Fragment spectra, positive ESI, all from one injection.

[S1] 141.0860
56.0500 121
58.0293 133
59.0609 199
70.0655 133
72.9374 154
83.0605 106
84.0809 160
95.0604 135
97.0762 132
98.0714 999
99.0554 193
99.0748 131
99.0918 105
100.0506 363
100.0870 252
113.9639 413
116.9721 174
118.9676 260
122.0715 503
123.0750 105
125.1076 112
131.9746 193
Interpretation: Unassigned. RT 5.9 min.

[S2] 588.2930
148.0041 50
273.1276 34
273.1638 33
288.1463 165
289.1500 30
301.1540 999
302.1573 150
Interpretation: No annotation. RT 6.1 min.

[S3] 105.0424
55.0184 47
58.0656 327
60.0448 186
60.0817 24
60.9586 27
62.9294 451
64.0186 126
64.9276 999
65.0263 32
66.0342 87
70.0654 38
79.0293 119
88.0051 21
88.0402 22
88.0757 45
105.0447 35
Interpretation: Composition C4H6N2Na+; not identified further. Another ion of the same compound would help confirm this. Some main peaks are unassigned, so the spectrum may be mixed. RT 7.8 min.

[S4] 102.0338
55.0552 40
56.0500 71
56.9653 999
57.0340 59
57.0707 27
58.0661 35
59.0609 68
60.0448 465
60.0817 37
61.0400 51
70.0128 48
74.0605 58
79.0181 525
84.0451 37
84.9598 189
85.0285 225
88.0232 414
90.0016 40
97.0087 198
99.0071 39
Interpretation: No confident match or formula. RT 9.0 min.

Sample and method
Source: Mus musculus
Mass spectrometer: Q-Exactive
Preparation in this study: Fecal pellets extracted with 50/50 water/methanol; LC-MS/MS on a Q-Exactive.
Cage: 4
Treatment: room air control
Dose: 8 weeks
Medium: high-fat diet
Genotype: LDLR knockout
Extract: 50/50 water/methanol
Setting: On counter
Material: feces
Time: collection 2
Latitude and longitude as deposited: 32.84 N, 117.26 W
Project: Mouse Fecal Metabolites
Keywords: Mouse, Fecal, Feces
MassIVE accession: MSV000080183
